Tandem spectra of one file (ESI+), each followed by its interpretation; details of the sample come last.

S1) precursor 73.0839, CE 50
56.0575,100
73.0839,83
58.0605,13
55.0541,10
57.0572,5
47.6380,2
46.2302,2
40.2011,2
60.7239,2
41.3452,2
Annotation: Ion formula C4H10N+; adduct and structure open. The selected precursor is its M+1 isotope peak. RT 6.8 min.

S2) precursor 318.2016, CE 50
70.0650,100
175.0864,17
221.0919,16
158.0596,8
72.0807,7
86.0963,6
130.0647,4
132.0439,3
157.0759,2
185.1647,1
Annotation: Ion formula probably C14H28N3O5+. The call may need more than this one scan. (p = 0.75) The spectrum may be mixed. RT 6.9 min.
Assigned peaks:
- 158.0596: C10H8NO+ (loss of C4H20N2O4)
- 130.0647: C9H8N+ (loss of C5H20N2O5)
- 86.0963: C5H12N+
- 72.0807: C4H10N+
- 70.0650: C4H8N+

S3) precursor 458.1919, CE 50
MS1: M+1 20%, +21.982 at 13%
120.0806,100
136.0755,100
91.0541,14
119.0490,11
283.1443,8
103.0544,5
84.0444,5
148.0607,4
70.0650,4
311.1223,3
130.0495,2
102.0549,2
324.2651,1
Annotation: Likely Phe-Tyr-Glu, NC(Cc1ccccc1)C(=O)NC(Cc1ccc(O)cc1)C(=O)NC(CCC(=O)O)C(=O)O or a close isomer (C23H27N3O7, [M+H]+). Likely class: Polypeptides. (p = 0.72). RT 6.9 min.
Assigned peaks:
- 283.1443: C17H19N2O2+ (loss of C6H9NO5)
- 148.0607: C5H10NO4+
- 136.0755: C8H10NO+
- 120.0806: C8H10N+
- 119.0490: C8H7O+
- 103.0544: C8H7+
- 91.0541: C7H7+
- 84.0444: C4H6NO+
- 70.0650: C4H8N+
Candidates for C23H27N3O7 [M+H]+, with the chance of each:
- 72% Phe-Tyr-Glu, NC(Cc1ccccc1)C(=O)NC(Cc1ccc(O)cc1)C(=O)NC(CCC(=O)O)C(=O)O
- 28% something else

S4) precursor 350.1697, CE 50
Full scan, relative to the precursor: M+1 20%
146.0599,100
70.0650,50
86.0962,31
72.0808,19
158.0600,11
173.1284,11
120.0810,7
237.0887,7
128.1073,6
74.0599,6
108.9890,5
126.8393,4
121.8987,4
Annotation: Ion formula probably C17H24N3O5+. (p = 0.53). RT 6.8 min.
Assigned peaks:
- 173.1284: C8H17N2O2+ (loss of C9H7NO3)
- 158.0600: C10H8NO+ (loss of C7H16N2O4)
- 146.0599: C9H8NO+
- 128.1073: C7H14NO+
- 120.0810: C8H10N+
- 86.0962: C5H12N+
- 74.0599: C3H8NO+
- 72.0808: C4H10N+
- 70.0650: C4H8N+

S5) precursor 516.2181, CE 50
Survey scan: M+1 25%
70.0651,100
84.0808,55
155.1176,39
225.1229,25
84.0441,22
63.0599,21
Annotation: Low-mass fragments fit 155.1176 C8H15N2O+, 84.0808 C5H10N+, 84.0441 C4H6NO+, 70.0651 C4H8N+. Ranked ion formulas (unconfirmed): C22H34N3O11+ (88% of fragment height). RT 6.8 min.

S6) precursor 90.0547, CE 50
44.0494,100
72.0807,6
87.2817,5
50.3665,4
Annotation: [M+H]+ of C3H7NO2; best candidate, uncertain: Alanine, CC(N)C(=O)O. (p = 0.51). RT 6.8 min.
Assigned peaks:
- 44.0494: C2H6N+ (loss of CH2O2)
Candidates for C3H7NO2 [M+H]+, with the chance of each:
- 51% Alanine, CC(N)C(=O)O
- 13% Sarcosine, CNCC(=O)O
- 36% something else

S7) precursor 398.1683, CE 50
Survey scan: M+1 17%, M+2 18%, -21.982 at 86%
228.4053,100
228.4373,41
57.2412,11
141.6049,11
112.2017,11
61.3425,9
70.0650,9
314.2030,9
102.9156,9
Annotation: Ion formula C16H29KN3O6+; adduct and structure open. This ion alone may not settle the call. Much of the strong signal is not assigned to this ion. RT 6.9 min.

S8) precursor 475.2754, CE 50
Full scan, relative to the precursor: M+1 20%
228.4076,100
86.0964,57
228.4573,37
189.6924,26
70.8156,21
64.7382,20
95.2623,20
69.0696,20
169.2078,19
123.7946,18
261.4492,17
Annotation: Ion formula probably C21H39N4O8+. This scan alone may not settle the call. Much of the strong signal is not assigned to this ion. RT 6.9 min.

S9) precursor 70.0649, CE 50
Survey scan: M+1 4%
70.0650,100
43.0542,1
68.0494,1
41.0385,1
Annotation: Ion formula C4H8N+; adduct and structure open. (p = 0.99). RT 6.9 min.
Assigned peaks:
- 70.0650: C4H8N+ (precursor)
- 43.0542: C3H7+ (loss of HCN)
- 41.0385: C3H5+ (loss of CH3N)

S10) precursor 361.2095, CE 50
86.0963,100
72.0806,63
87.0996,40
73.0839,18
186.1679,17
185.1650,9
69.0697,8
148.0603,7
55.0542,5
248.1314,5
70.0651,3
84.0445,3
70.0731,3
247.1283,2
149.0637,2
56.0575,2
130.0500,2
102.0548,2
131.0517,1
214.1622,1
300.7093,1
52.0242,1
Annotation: Low-mass fragments fit 148.0603 C5H10NO4+, 86.0963 C5H12N+, 72.0806 C4H10N+, 69.0697 C5H9+, 55.0542 C4H7+. The spectrum may be mixed. RT 6.9 min.

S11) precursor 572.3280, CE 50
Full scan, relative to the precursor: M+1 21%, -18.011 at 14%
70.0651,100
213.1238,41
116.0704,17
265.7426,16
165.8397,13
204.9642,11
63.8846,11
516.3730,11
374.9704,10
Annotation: Low-mass fragments fit 116.0704 C5H10NO2+, 70.0651 C4H8N+. RT 6.9 min.

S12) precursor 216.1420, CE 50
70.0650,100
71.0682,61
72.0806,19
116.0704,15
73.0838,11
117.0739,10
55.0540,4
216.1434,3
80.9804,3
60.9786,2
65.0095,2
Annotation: C10H19N2O3+; most likely C10H18N2O3 as [M+H]+. No structure assigned. Likely class: Carboxylic acids and derivatives. The selected precursor is its M+1 isotope peak. (p = 0.93). RT 6.8 min.

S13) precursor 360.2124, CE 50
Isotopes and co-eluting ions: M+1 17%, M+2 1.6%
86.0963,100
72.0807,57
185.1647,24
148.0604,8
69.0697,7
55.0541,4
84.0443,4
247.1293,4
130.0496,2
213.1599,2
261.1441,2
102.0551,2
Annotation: [M+H]+ of C16H29N3O6; a weak lead is Ile-Val-Glu, CCC(C)C(N)C(=O)NC(C(=O)NC(CCC(=O)O)C(=O)O)C(C)C or something close to it. (p = 0.52). RT 6.9 min.
Assigned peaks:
- 185.1647: C10H21N2O+ (loss of C6H9NO5)
- 148.0604: C5H10NO4+
- 86.0963: C5H12N+
- 72.0807: C4H10N+
- 69.0697: C5H9+
- 55.0541: C4H7+
Candidates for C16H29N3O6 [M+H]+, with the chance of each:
- 42% Ile-Val-Glu, CCC(C)C(N)C(=O)NC(C(=O)NC(CCC(=O)O)C(=O)O)C(C)C
- 6% Leu-Val-Glu, CC(C)CC(N)C(=O)NC(C(=O)NC(CCC(=O)O)C(=O)O)C(C)C
- 4% Val-Ile-Glu, CCC(C)C(NC(=O)C(N)C(C)C)C(=O)NC(CCC(=O)O)C(=O)O
- 48% something else

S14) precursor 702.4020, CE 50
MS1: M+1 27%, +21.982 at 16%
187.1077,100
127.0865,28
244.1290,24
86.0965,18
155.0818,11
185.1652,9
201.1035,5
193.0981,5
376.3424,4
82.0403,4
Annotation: Low-mass fragments fit 127.0865 C6H11N2O+, 86.0965 C5H12N+. RT 6.9 min.

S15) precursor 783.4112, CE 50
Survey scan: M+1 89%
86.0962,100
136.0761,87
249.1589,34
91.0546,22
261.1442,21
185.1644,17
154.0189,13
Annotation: Low-mass fragments fit 91.0546 C7H7+, 86.0962 C5H12N+. RT 6.9 min.

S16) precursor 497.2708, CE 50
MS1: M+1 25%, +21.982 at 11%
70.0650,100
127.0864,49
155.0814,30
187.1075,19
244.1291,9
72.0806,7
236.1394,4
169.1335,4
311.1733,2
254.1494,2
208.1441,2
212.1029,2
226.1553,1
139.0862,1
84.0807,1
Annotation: [M+H]+ of C22H36N6O7; a weak lead is CC(NC(=O)C1CCCN1C(=O)CNC(=O)C(NC(=O)C1CCCN1C(=O)CN)C(C)C)C(=O)O or something close to it. (p = 0.55). RT 6.8 min.
Assigned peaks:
- 244.1291: C10H18N3O4+
- 236.1394: C12H18N3O2+
- 187.1075: C8H15N2O3+
- 155.0814: C7H11N2O2+
- 127.0864: C6H11N2O+
- 72.0806: C4H10N+
- 70.0650: C4H8N+
Candidates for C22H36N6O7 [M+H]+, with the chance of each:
- 55% CC(NC(=O)C1CCCN1C(=O)CNC(=O)C(NC(=O)C1CCCN1C(=O)CN)C(C)C)C(=O)O
- 45% something else

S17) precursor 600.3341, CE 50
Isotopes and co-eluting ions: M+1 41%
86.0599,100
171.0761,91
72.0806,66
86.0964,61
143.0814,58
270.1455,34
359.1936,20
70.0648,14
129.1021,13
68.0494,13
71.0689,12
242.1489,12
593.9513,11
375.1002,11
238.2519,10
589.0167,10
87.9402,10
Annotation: C26H46N7O9+; most likely C26H45N7O9 as [M+H]+. No structure assigned. (p = 0.90). RT 6.7 min.
Assigned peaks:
- 359.1936: C17H29NO7+•
- 242.1489: C11H20N3O3+
- 238.2519: C16H32N+
- 171.0761: C7H11N2O3+
- 143.0814: C6H11N2O2+
- 129.1021: C6H13N2O+
- 86.0964: C5H12N+
- 86.0599: C4H8NO+
- 72.0806: C4H10N+
- 70.0648: C4H8N+
- 68.0494: C4H6N+

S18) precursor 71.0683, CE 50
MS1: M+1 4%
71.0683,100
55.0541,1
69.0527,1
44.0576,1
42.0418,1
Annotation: Ion formula C4H8N+; adduct and structure open. The selected precursor is its M+1 isotope peak. RT 6.8 min.

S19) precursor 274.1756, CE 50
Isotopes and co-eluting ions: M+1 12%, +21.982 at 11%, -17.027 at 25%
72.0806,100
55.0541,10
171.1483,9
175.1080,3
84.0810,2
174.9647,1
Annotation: [M+H]+ of C12H23N3O4; a weak lead is Val-Val-Gly, CC(C)C(N)C(=O)NC(C(=O)NCC(=O)O)C(C)C or something close to it. (p = 0.60). RT 6.8 min.
Assigned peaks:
- 171.1483: C9H19N2O+ (loss of C3H5NO3)
- 72.0806: C4H10N+
- 55.0541: C4H7+
Candidates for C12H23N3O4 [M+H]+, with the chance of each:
- 60% Val-Val-Gly, CC(C)C(N)C(=O)NC(C(=O)NCC(=O)O)C(C)C
- 40% something else

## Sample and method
Organism or sample type: Escherichia coli
MS platform: Thermo Orbitrap Exploris 240
Strain: clinical isolate
Time: 2 h
Material: culture supernatant
Dose: 4x MIC
Data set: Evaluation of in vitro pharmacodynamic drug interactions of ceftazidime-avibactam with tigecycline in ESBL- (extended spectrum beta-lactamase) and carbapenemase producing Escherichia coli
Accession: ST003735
